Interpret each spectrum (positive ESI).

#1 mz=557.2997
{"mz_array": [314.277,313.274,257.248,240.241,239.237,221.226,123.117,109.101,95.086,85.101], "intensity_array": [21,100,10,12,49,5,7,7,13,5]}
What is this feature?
Tentatively the lipid SQMG 16:0 (C25H48O11S, [M+H]+). Eluted at 7.2 min.
Peak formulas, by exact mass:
85.101 C6H13+
95.086 C7H11+
109.101 C8H13+
123.117 C9H15+
221.226 C16H29+
239.237 C16H31O+
257.248 C16H33O2+
313.274 C19H37O3+

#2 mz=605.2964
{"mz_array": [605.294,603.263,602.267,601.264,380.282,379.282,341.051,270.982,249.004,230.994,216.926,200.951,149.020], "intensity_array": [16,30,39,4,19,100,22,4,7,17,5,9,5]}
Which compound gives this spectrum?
Tentatively the lipid SQMG 18:1 (C27H50O11S, [M+Na]+). Eluted at 7.5 min.
Peak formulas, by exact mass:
149.020 C6H6NaO3+
200.951 C2HO11+
341.051 C9H18NaO10S+
379.282 C21H40NaO4+
605.294 C27H50NaO11S+ (precursor)

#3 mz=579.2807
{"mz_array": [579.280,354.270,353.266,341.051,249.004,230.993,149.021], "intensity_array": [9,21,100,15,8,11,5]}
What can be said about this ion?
Likely the lipid SQMG 16:0 (C25H48O11S, [M+Na]+). Eluted at 7.1 min.
Peak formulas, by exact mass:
341.051 C9H18NaO10S+
353.266 C19H38NaO4+
579.280 C25H48NaO11S+ (precursor)

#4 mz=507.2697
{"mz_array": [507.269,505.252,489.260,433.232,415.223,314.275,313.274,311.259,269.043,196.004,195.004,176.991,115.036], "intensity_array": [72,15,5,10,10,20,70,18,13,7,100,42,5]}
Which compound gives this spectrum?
Likely the lipid LPG 16:0 (C22H45O9P, [M+Na]+). Eluted at 7.5 min.
Peak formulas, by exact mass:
115.036 C3H8NaO3+
195.004 C3H9NaO6P+
311.259 C19H35O3+ loss of C3H10NaO6P
313.274 C19H37O3+ loss of C3H8NaO6P
433.232 C19H39NaO7P+ loss of C3H6O2
489.260 C22H43NaO8P+ loss of H2O
507.269 C22H45NaO9P+ (precursor)

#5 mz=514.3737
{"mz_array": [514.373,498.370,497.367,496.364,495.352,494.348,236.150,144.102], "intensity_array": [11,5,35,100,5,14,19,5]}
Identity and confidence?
Ion formula probably C28H52NO7+. Eluted at 5.5 min.
Peak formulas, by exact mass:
144.102 C7H14NO2+
236.150 C10H22NO5+
496.364 C28H50NO6+ loss of H2O
514.373 C28H52NO7+ (precursor)

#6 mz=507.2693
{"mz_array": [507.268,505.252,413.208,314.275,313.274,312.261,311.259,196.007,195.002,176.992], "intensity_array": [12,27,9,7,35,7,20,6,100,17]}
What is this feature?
Likely the lipid LPG 16:0 (C22H45O9P, [M+Na]+). Eluted at 7.3 min.
Peak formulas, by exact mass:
176.992 C3H7NaO5P+
195.002 C3H9NaO6P+
313.274 C19H37O3+ loss of C3H8NaO6P
507.268 C22H45NaO9P+ (precursor)

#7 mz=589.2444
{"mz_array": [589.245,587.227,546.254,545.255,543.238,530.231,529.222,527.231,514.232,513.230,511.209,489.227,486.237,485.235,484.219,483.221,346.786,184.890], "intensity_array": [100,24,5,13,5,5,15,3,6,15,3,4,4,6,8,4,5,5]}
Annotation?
Ion formula probably C35H33N4O5+. Eluted at 8.7 min.

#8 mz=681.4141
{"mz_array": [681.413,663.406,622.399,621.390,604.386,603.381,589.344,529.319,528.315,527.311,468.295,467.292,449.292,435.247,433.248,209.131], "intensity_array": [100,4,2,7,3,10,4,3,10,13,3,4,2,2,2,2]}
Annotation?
Likely Fucoxanthin, CC(=O)OC1CC(C)(C)C(=C=CC(C)=CC=CC(C)=CC=CC=C(C)C=CC=C(C)C(=O)CC23OC2(C)CC(O)CC3(C)C)C(C)(O)C1 (C42H58O6, [M+Na]+). Eluted at 8.4 min.
Possible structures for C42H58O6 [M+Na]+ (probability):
Fucoxanthin, CC(=O)OC1CC(C)(C)C(=C=CC(C)=CC=CC(C)=CC=CC=C(C)C=CC=C(C)C(=O)CC23OC2(C)CC(O)CC3(C)C)C(C)(O)C1: 78%
CC(=O)OC1CC(C)(C)C2(C=CC(C)=CC=CC(C)=CC=CC=C(C)C=CC=C(C)C(=O)CC34OC3(C)CC(O)CC4(C)C)OC2(C)C1: 3%
none of these: 19%
Peak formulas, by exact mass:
433.248 C30H34NaO+
527.311 C33H44NaO4+ loss of C9H14O2
621.390 C40H54NaO4+ loss of C2H4O2
681.413 C42H58NaO6+ (precursor)

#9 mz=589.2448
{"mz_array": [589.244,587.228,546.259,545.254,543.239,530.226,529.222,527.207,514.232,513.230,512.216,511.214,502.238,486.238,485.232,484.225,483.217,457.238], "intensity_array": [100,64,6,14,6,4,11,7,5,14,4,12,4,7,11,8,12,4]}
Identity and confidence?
Ion formula probably C35H33N4O5+. Eluted at 8.7 min.

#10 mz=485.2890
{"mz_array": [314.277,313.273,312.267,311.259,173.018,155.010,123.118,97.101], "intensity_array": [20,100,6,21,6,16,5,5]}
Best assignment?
Likely the lipid LPG 16:0 (C22H45O9P, [M+H]+). Eluted at 7.5 min.
Peak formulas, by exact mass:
97.101 C7H13+
155.010 C3H8O5P+
311.259 C19H35O3+ loss of C3H11O6P
313.273 C19H37O3+ loss of C3H9O6P

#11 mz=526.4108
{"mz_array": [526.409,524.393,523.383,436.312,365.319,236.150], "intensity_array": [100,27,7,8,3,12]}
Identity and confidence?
Ion formula probably C30H56NO6+. Eluted at 7.0 min.

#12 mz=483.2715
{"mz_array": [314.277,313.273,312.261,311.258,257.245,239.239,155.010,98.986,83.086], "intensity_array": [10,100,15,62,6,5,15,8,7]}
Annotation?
Tentatively the lipid LPG 16:1 (C22H43O9P, [M+H]+). Eluted at 7.3 min.
Peak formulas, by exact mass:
83.086 C6H11+
155.010 C3H8O5P+
311.258 C19H35O3+ loss of C3H9O6P
313.273 C19H37O3+ loss of C3H7O6P

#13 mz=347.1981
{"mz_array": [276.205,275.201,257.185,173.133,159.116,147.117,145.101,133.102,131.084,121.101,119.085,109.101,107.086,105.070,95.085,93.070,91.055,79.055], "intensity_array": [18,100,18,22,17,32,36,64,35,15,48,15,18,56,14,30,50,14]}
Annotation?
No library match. No confident formula. Low-mass fragments fit 173.133 C13H17+, 147.117 C11H15+, 145.101 C11H13+, 121.101 C9H13+, 119.085 C9H11+, 109.101 C8H13+, 107.086 C8H11+, 105.070 C8H9+, 95.085 C7H11+, 93.070 C7H9+, 91.055 C7H7+, 79.055 C6H7+. Often a marker: 91.055 (benzyl or tropylium); isomers are possible. Eluted at 5.9 min.

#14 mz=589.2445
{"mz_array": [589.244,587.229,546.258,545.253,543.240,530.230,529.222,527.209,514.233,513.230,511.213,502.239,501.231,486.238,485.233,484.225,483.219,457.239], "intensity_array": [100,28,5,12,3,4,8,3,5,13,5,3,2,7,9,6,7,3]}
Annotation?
Ion formula probably C35H33N4O5+. Eluted at 8.7 min.

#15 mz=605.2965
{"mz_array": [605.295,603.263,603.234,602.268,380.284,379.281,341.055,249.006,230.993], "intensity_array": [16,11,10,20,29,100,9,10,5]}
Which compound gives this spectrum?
Tentatively the lipid SQMG 18:1 (C27H50O11S, [M+Na]+). Eluted at 7.6 min.
Peak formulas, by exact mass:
249.006 C8H9O7S+
341.055 C11H17O10S+
379.281 C21H40NaO4+
605.295 C27H50NaO11S+ (precursor)

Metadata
Organism: Sargassum
Mass spectrometer: maXis
Preparation in this study: 50% methanol/water extracts of dried seaweed; LC-MS/MS on a Bruker maXis qTOF.
Study design: Untargeted LC-MS/MS profiling of extracts from different seaweed species collected in Hawaii. The design compares species; there are no interventions.
Material: seaweed thallus
Extract: 50% methanol/water
Study: Macroalgae samples from Kona, HI
MassIVE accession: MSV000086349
